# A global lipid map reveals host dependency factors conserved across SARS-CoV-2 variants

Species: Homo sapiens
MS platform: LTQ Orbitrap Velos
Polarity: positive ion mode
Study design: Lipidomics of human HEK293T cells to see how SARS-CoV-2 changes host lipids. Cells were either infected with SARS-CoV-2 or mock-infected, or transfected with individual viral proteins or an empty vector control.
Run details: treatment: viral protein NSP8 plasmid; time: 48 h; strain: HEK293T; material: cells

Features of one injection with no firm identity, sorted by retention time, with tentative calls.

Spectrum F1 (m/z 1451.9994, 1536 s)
(274.971, 100) C3H10NaO9P2+
(575.506, 46)
(603.538, 46)
(256.960, 9) C3H8NaO8P2+
(265.254, 8) C18H33O+
(577.521, 7)
(601.519, 5)
(849.469, 5)
(95.086, 4) C7H11+
(595.246, 3)
(121.102, 3)
(109.102, 3)
(176.994, 3)
(247.244, 3)
(877.507, 3)
(97.102, 2)
(135.118, 2)
(111.118, 2)
Assignment: Ion C79H146NaO17P2+, likely [M+Na]+ of C79H146O17P2; structure open. Class: Glycerophospholipids.

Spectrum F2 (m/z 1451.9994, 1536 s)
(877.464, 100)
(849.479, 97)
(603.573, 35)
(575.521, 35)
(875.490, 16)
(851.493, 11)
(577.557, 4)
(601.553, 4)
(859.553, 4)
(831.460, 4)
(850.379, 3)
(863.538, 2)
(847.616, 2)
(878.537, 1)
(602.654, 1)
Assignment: Best ion formula, uncertain: C79H146NaO17P2+. A better scan would help confirm this. Much of the strong signal is not assigned to this ion.

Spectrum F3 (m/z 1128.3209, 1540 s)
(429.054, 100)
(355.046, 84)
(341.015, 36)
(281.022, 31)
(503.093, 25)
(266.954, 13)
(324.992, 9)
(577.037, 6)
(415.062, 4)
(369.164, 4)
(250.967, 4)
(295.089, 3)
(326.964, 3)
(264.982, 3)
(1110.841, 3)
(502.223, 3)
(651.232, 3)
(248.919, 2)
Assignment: Reads as siloxane background ion. A better scan would help confirm this.

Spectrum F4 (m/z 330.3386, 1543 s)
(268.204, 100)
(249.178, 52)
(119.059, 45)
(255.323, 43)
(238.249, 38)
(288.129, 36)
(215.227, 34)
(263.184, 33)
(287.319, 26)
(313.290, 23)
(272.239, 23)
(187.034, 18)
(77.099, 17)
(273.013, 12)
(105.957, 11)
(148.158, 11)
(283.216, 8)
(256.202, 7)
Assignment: Best ion formula, uncertain: C20H44NO2+. Much of the strong signal is not assigned to this ion.

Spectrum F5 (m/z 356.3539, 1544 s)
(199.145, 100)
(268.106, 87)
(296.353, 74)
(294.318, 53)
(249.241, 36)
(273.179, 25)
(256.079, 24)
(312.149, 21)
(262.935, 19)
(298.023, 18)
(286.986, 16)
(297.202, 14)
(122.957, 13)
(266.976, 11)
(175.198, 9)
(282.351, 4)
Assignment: Best ion formula, uncertain: C22H46NO2+. Much of the strong signal is not assigned to this ion.

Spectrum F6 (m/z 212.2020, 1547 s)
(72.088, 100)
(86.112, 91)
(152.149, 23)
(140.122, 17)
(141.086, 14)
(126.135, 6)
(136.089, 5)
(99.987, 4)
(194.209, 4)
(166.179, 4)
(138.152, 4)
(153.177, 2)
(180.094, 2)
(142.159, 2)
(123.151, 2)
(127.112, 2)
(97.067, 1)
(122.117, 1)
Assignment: Best ion formula, uncertain: C13H26NO+. A better scan would help confirm this. Much of the strong signal is not assigned to this ion.

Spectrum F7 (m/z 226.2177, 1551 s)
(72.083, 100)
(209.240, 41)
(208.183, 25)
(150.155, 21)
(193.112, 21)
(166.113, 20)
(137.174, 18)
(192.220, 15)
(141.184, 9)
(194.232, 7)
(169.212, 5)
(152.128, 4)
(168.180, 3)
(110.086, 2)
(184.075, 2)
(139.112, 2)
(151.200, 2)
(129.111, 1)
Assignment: Best ion formula, uncertain: C14H28NO+. A better scan would help confirm this. Much of the strong signal is not assigned to this ion.

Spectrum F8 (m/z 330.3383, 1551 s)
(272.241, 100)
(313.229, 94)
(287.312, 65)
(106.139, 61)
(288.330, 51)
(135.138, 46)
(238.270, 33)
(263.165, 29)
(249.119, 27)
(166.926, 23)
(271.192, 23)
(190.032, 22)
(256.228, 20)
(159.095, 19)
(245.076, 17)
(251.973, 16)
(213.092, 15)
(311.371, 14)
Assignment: Best ion formula, uncertain: C20H44NO2+. Much of the strong signal is not assigned to this ion.
